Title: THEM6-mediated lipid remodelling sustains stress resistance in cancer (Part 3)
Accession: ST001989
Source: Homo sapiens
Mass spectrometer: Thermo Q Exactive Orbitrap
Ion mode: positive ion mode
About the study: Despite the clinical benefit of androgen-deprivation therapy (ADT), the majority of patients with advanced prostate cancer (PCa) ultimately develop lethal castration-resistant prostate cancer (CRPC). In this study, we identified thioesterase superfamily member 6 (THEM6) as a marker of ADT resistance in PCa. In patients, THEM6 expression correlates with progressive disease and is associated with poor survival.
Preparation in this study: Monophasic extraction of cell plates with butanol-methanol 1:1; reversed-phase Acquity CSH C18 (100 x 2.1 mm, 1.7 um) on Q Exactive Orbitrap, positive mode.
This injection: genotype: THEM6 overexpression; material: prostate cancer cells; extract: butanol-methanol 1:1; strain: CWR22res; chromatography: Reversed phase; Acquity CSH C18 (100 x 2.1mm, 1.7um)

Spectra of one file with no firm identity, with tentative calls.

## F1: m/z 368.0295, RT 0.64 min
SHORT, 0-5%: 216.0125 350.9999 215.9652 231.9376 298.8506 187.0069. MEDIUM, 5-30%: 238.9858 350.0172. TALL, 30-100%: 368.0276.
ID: Neutral losses: H2O to 350.0172, C5H7NO3 to 238.9858. No formula scored well. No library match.

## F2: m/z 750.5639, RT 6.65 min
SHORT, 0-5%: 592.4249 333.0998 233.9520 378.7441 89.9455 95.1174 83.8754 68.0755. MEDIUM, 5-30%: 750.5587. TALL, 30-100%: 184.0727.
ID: Tentative composition C40H81NO9P+. Likely class: Glycerophospholipids.
Peaks:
- 184.0727 C5H15NO4P+
- 750.5587 precursor
Possible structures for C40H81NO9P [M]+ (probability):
- CCCCCCCCCCCCCCCC(=O)OC(C(=O)CCCCCCCCCCCCCCC)C(COP(=O)(O)OCC[N+](C)(C)C)OO (0.17)
- something else (0.83)

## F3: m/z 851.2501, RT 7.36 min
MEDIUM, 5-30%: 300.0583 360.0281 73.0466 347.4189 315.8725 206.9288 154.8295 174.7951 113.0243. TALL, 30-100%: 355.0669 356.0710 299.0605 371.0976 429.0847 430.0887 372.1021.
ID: Likely siloxane background ion.

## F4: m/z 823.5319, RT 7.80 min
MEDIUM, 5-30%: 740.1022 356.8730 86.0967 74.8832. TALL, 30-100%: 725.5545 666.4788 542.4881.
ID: Neutral losses: H3PO4 to 725.5545. No formula scored well. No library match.

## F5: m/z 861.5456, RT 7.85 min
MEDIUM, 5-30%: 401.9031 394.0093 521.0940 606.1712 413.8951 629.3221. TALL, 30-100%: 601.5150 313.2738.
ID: A weak lead: PI 36:3, C45H81O13P, [M+H]+.

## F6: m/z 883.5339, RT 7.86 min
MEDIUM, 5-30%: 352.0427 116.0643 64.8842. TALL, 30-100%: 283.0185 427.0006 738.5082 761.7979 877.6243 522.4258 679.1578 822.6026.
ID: The ion is C45H81NaO13P+. Another ion of the same compound would help confirm this.

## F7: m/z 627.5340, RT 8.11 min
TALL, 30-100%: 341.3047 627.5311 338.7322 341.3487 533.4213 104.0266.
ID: Tentative composition C41H71O4+.

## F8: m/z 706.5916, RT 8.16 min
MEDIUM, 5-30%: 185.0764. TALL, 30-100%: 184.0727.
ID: The ion is C39H82N2O6P+. Likely class: Sphingolipids. The selected precursor is its M+1 isotope peak.

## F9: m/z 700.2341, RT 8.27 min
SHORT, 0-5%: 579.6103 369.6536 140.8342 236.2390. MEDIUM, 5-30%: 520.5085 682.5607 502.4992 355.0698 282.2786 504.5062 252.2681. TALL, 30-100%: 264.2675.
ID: Tentative formulas, best first: C33H38N3O14+ 0.09. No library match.

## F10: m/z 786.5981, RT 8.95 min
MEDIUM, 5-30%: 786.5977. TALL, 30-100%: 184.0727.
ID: The ion is C44H85NO8P+. Likely class: Glycerophospholipids.
Peaks:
- 184.0727 C5H15NO4P+
- 786.5977 precursor

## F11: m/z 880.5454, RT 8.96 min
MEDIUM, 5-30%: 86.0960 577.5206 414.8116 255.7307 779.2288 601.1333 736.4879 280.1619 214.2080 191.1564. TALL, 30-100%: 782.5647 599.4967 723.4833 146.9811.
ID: Neutral losses: H3PO4 to 782.5647. No formula scored well. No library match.

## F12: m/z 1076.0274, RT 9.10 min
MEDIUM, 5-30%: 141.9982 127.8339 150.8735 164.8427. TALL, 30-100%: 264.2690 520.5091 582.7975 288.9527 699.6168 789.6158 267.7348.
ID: Tentative composition C68H135N2O6+. Another ion of the same compound would help confirm this. Some main peaks are unassigned, so the spectrum may be mixed.

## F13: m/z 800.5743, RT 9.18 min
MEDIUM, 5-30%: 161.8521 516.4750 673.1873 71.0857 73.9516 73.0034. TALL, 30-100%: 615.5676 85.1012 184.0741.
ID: No formula scored well. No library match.

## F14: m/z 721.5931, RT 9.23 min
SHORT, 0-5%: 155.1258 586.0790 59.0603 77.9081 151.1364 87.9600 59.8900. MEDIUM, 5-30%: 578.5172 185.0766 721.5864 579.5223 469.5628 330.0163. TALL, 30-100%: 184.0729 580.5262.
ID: Ion C40H83NO7P+, likely [M+H]+ of C40H82NO7P; structure open. Likely class: Glycerophospholipids. The selected precursor is its M+1 isotope peak.

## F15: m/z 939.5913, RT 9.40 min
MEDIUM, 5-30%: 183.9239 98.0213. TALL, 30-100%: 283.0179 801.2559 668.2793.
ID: Ion C49H89NaO13P+, likely [M+Na]+ of C49H89O13P; structure open.

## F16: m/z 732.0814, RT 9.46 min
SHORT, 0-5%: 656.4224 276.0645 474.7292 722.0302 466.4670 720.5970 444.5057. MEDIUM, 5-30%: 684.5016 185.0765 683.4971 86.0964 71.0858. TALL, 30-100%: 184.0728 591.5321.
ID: No formula scored well. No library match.
